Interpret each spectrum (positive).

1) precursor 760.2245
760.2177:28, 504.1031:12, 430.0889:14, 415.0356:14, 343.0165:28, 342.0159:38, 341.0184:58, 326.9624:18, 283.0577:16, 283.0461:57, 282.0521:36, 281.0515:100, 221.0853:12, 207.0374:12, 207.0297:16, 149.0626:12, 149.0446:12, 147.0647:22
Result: Reads as siloxane background ion. Estimated probability 0.95. The spectrum may be mixed. Retention 5.4 min. Collision energy 15.

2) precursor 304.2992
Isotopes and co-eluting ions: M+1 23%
304.2996:100 = C21H38N+ precursor, 299.8208:4, 290.1746:3, 283.8499:2, 272.1643:3, 262.1831:2, 257.7663:3, 246.1649:2, 245.1293:3, 241.8744:3, 241.2313:3, 213.2472:6, 213.2398:6, 212.2377:58 = C14H30N+ loss of C7H8, 192.9074:2, 148.0734:3, 131.1686:2, 107.0699:2
Result: [M]+ of C21H38N; a weak lead is Benzododecinium, CCCCCCCCCCCC[N+](C)(C)Cc1ccccc1 or something close to it. Likely class: Benzene and substituted derivatives. Estimated probability 0.65. Retention 5.5 min. Collision energy 15.
Candidates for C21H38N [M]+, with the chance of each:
- Benzododecinium, CCCCCCCCCCCC[N+](C)(C)Cc1ccccc1 0.32
- something else 0.68

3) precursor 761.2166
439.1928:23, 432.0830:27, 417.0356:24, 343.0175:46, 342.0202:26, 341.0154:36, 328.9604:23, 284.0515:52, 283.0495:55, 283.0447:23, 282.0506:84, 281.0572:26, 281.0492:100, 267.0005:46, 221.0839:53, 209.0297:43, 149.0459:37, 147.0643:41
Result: Reads as siloxane background ion. This scan alone may not settle the call. Estimated probability 0.93. The spectrum may be mixed. Retention 5.6 min. Collision energy 15.

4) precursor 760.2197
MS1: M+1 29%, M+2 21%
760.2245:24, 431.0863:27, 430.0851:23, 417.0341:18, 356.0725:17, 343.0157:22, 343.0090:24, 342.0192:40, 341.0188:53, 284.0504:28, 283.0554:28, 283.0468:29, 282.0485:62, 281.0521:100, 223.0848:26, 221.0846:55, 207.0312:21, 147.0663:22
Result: Reads as siloxane background ion. Estimated probability 0.95. Retention 5.8 min. Collision energy 15.

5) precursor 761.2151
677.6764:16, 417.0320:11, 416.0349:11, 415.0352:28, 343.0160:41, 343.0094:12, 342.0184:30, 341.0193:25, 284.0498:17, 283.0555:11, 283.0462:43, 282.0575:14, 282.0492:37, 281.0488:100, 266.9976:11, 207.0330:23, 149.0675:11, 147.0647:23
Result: Reads as siloxane background ion. This scan alone may not settle the call. Estimated probability 0.93. The spectrum may be mixed. Retention 5.9 min. Collision energy 15.

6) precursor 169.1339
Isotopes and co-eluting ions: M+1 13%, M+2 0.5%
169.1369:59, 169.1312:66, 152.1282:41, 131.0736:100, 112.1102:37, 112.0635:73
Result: Best ion formula, uncertain: C9H17N2O+. This scan alone may not settle the call. Retention 5.9 min. Collision energy 15.

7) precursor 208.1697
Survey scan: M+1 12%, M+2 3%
208.1698:100 = C13H22NO+ precursor, 193.1679:5, 193.1466:99 = C12H19NO+•, 193.1378:14, 192.1379:90 = C12H18NO+ loss of CH4, 178.1219:48 = C11H16NO+ loss of C2H6, 177.1150:24, 176.1076:28, 175.8046:7, 170.0686:10, 165.1156:14 = C10H15NO+•, 162.0915:31, 151.0991:10 = C9H13NO+•, 151.0941:5, 150.8110:7, 138.1161:5, 136.9844:5, 117.0432:6
Result: Best ion formula, uncertain: C13H22NO+. This scan alone may not settle the call. Estimated probability 0.73. Retention 6.1 min. Collision energy 15.

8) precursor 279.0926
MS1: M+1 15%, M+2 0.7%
279.0932:42 = C18H16OP+ precursor, 265.0243:3, 263.2105:3, 263.1826:3, 262.1799:3, 220.1699:2, 202.0493:16, 201.0456:100 = C12H10OP+ loss of C6H6, 183.0373:4, 183.0321:3, 173.0561:2, 173.0486:8, 171.0358:13, 170.0317:4, 152.0607:3, 122.9994:3
Result: [M+H]+ of C18H15OP; best candidate, uncertain: Triphenylphosphine oxide, O=P(c1ccccc1)(c1ccccc1)c1ccccc1. Likely class: Benzene and substituted derivatives. This scan alone may not settle the call. Estimated probability 0.70. Retention 6.1 min. Collision energy 15.
Candidates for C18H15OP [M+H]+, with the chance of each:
- Triphenylphosphine oxide, O=P(c1ccccc1)(c1ccccc1)c1ccccc1 0.70
- something else 0.30

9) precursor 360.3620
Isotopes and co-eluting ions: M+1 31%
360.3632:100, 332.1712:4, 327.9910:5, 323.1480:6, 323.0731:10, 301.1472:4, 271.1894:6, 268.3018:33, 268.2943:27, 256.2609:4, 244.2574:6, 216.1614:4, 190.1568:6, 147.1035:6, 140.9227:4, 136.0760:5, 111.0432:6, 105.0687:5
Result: Best ion formula, uncertain: C25H46N+. Retention 6.2 min. Collision energy 15.

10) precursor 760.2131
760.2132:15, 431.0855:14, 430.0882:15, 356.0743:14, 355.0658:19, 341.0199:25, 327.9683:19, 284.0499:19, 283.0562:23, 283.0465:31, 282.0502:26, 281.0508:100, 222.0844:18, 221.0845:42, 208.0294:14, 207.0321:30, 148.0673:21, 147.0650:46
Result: Reads as siloxane background ion. Estimated probability 0.95. The spectrum may be mixed. Retention 6.2 min. Collision energy 15.

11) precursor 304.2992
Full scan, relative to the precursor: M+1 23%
304.2979:49 = C21H38N+ precursor, 299.0013:3, 290.1710:6, 281.8260:5, 262.1902:4, 262.1791:8, 260.3168:9, 252.9509:5, 250.9686:6, 243.0226:4, 238.7915:3, 218.1336:4, 213.2470:4, 213.2394:8, 212.2377:100 = C14H30N+ loss of C7H8, 192.9856:4, 163.1034:4, 140.8865:5
Result: [M]+ of C21H38N; a weak lead is Benzododecinium, CCCCCCCCCCCC[N+](C)(C)Cc1ccccc1 or something close to it. Likely class: Benzene and substituted derivatives. Estimated probability 0.56. Retention 6.3 min. Collision energy 15.
Candidates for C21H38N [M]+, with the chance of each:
- Benzododecinium, CCCCCCCCCCCC[N+](C)(C)Cc1ccccc1 0.56
- something else 0.44

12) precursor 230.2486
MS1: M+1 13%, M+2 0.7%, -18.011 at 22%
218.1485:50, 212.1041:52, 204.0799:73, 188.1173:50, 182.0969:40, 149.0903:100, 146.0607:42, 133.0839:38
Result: Best ion formula, uncertain: C14H32NO+. This scan alone may not settle the call. Much of the strong signal is not assigned to this ion. Retention 6.5 min. Collision energy 15.

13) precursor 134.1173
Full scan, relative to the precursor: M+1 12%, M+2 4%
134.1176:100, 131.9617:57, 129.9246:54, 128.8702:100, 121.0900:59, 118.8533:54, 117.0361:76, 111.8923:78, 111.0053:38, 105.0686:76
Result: Best ion formula, uncertain: C6H16NO2+. Much of the strong signal is not assigned to this ion. Retention 6.5 min. Collision energy 15.

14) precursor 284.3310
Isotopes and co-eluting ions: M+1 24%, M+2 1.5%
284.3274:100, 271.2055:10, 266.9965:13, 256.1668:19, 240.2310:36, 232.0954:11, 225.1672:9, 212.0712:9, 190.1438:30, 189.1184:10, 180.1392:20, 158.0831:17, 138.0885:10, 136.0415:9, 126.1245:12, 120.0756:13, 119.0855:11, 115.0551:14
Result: No confident formula. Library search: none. Retention 6.6 min. Collision energy 15.

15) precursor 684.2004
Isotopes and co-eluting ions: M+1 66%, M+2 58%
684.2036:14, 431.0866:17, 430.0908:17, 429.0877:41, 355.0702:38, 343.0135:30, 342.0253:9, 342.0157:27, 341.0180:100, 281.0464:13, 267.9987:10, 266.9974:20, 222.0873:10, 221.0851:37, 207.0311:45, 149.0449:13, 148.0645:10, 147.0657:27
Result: Reads as siloxane background ion. Estimated probability 0.95. Retention 6.6 min. Collision energy 15.

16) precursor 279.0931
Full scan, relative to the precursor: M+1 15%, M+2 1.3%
279.0963:21 = C18H16OP+ precursor, 279.0903:30 = C18H16OP+ precursor, 262.1771:3, 233.2032:3, 225.1786:5, 221.1652:2, 219.0542:2, 202.0490:12, 201.0463:100 = C12H10OP+ loss of C6H6, 184.8598:8, 183.0369:5, 174.0545:2, 173.0507:5, 171.0331:6, 143.9799:2, 128.0630:6
Result: [M+H]+ of C18H15OP; best candidate, uncertain: Triphenylphosphine oxide, O=P(c1ccccc1)(c1ccccc1)c1ccccc1. Likely class: Benzene and substituted derivatives. This scan alone may not settle the call. Estimated probability 0.54. Retention 6.7 min. Collision energy 15.
Candidates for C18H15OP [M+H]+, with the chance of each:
- Triphenylphosphine oxide, O=P(c1ccccc1)(c1ccccc1)c1ccccc1 0.54
- something else 0.46

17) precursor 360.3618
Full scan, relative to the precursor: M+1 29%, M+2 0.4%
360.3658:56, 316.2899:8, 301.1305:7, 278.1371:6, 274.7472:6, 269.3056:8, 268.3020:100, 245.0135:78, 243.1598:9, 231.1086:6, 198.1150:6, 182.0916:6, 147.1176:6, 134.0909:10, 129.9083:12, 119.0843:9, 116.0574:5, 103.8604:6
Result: Ion formula C25H46N+; adduct and structure open. Retention 7.0 min. Collision energy 15.

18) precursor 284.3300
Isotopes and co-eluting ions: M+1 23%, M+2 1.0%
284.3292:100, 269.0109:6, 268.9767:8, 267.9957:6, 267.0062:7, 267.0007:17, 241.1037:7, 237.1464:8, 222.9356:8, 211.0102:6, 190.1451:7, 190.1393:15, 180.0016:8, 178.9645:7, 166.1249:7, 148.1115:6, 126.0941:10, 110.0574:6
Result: No confident formula. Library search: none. Retention 7.0 min. Collision energy 15.

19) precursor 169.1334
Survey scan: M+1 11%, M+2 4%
169.1347:82 = C9H17N2O+ precursor, 154.0714:65, 153.1451:97, 127.0974:44, 126.1269:44 = C8H16N+ loss of HNCO, 122.0969:100 = C8H12N+ loss of CH5NO, 111.0916:88 = C6H11N2+ loss of C3H6O
Result: Best ion formula, uncertain: C9H17N2O+. Estimated probability 0.65. Retention 7.0 min. Collision energy 15.
Candidates, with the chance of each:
- CNC1C2C[N+]3(C)CCC(O2)C13 as [M]+ 0.08
- C1CCN2CC3CONC3C2C1 as [M+H]+ 0.04
- something else 0.88

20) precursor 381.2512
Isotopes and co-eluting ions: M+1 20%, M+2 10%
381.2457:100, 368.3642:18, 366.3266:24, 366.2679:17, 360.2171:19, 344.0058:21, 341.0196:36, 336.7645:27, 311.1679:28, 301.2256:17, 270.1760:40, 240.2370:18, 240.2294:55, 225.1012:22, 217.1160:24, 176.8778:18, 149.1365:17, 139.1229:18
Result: Low-mass fragments fit 139.1229 C8H15N2+. No confident formula. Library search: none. Retention 7.1 min. Collision energy 15.

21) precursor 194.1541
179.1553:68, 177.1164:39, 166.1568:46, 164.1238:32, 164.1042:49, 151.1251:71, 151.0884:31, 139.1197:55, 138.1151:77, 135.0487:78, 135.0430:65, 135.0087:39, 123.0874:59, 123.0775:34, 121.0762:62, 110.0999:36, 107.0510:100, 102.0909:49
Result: Best ion formula, uncertain: C12H20NO+. This scan alone may not settle the call. Much of the strong signal is not assigned to this ion. The spectrum may be mixed. Retention 7.1 min. Collision energy 15.

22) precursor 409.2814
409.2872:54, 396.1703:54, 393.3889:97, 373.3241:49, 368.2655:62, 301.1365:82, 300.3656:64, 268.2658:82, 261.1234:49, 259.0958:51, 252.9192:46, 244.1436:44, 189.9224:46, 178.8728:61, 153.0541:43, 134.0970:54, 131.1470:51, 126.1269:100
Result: Low-mass fragments fit 134.0970 C9H12N+. No confident formula. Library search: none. The spectrum may be mixed. Retention 7.1 min. Collision energy 15.

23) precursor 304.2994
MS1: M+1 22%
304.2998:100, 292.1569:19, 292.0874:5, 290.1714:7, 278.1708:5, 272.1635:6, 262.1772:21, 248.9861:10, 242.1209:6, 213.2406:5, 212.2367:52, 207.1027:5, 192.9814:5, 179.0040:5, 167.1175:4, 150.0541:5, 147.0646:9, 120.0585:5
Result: [M]+ of C21H38N; a weak lead is Benzododecinium, CCCCCCCCCCCC[N+](C)(C)Cc1ccccc1 or something close to it. Retention 7.2 min. Collision energy 15.

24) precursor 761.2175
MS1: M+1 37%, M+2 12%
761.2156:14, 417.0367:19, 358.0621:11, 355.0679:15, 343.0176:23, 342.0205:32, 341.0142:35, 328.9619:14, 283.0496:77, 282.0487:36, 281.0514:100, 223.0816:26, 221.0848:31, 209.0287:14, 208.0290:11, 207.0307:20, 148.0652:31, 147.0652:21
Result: Low-mass fragments fit 147.0652 C6H11O4+. No confident formula. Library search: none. Retention 7.2 min. Collision energy 15.

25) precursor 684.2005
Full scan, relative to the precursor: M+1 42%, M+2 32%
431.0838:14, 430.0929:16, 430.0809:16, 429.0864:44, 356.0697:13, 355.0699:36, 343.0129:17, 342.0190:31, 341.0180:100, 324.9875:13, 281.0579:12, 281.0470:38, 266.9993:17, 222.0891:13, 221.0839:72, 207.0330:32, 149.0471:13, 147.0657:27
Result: Reads as siloxane background ion. Estimated probability 0.95. Retention 7.2 min. Collision energy 15.

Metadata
Instrument: Waters SYNAPT G2-S
